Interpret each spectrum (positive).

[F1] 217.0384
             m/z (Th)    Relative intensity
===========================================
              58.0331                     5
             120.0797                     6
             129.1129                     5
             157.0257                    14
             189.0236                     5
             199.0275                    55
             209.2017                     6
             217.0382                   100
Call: Ranked ion formulas (unconfirmed): C5H15O5P2+ (16% of fragment height). Precursor loses H2O to 199.0275. It comes off at 111 s.

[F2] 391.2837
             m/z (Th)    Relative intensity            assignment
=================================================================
              81.0700                    31               C6H9+
              93.0693                     8               C7H9+
             109.1011                     8              C8H13+
             121.1009                     7              C9H13+
             133.1011                     8             C10H13+
             135.1169                    43             C10H15+
             147.1169                    13             C11H15+
             159.1160                     8             C12H15+
             161.1321                    35             C12H17+
             163.1482                     9             C12H19+
             173.1331                    10             C13H17+
             193.1226                    14 C12H17O2+ (loss of C12H22O2)
             273.1847                    11 C18H25O2+ (loss of C6H14O2)
             291.0378                     8
             309.2570                    13 C23H33+ (loss of CH6O4)
             337.2520                    43 C24H33O+ (loss of 3 H2O)
             355.2617                   100
             356.2662                     8
Call: Composition C24H39O4+; not identified further. Likely class: Steroids and steroid derivatives. It comes off at 264 s.

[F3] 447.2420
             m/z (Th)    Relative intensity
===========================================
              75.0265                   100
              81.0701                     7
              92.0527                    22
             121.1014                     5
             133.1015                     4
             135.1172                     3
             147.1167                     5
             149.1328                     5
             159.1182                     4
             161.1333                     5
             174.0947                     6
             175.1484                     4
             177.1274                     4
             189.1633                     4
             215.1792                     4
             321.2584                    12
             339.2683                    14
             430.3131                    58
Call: Low-mass fragments fit 149.1328 C11H17+, 147.1167 C11H15+, 81.0701 C6H9+. It comes off at 317 s.

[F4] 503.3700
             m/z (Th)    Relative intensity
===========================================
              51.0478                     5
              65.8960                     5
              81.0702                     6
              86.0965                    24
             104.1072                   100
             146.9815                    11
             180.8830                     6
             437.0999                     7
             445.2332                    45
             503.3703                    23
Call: Low-mass fragments fit 104.1072 C5H14NO+, 86.0965 C5H12N+, 81.0702 C6H9+. It comes off at 356 s.

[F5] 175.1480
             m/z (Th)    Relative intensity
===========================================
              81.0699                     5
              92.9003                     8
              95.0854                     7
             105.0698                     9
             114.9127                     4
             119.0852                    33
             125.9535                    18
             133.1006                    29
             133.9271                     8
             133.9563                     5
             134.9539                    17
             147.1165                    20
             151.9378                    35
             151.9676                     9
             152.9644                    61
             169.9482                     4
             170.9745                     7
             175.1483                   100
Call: Ion formula probably C13H19+. It comes off at 370 s.

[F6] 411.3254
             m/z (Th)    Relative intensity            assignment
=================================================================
              61.9712                     3
              95.0854                     4              C7H11+
             147.8972                     3
             203.1432                     5            C14H19O+
             205.2128                     3
             217.1588                    12 C15H21O+ (loss of C13H22O)
             241.7952                     4
             272.9381                     3
             373.1083                     3
             411.3256                   100 C28H43O2+ (precursor)
Call: Ion formula probably C28H43O2+. It comes off at 439 s.

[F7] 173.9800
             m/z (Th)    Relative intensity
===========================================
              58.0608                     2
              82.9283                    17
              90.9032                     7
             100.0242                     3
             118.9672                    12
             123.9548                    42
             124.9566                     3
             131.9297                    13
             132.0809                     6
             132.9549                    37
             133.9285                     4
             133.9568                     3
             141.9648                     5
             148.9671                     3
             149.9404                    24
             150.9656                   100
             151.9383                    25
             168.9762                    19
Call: Likely inorganic or metal-containing ion. It comes off at 443 s.

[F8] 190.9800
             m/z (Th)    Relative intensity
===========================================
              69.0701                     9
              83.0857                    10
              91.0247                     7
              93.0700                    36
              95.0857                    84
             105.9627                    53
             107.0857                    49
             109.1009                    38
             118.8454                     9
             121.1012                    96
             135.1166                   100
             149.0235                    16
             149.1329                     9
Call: No annotation. It comes off at 447 s.

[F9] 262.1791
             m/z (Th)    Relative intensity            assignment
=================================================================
              51.9279                     1
              57.0703                     8               C4H9+
              58.0655                    28              C3H8N+
             112.1264                     1
             121.9660                     4
             144.9821                     4
             148.9767                     4
             162.9927                     5
             181.0035                     2
             189.0914                     8 C12H13O2+ (loss of C4H11N)
             189.8807                     2
             239.9078                    12
             245.1545                     2 C16H21O2+ (loss of NH3)
             262.1797                   100 C16H24NO2+ (precursor)
Call: Composition C16H24NO2+; not identified further. A better scan would help confirm this. It comes off at 707 s.
Possible structures for C16H25NO3 [M+H-H2O]+ (probability): Axomadol, COc1cccc(C2(O)CC(O)CCC2CN(C)C)c1, p=0.28; not listed, p=0.72

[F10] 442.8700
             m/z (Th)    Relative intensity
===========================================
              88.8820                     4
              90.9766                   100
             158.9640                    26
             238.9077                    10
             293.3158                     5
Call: Probably not a sample metabolite as such: salt cluster ion, C2H3N2O12F3PNa3K+. It comes off at 712 s.

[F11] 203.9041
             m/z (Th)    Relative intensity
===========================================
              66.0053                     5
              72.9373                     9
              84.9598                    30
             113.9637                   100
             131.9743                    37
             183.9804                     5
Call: Likely inorganic or metal-containing ion. It comes off at 731 s.

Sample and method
Species: Rattus
Mass spectrometer: Q Exactive
Preparation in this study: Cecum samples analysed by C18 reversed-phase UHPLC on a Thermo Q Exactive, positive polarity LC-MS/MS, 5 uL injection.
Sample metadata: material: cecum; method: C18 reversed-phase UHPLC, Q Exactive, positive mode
Data set: SEED - Rat Cecum
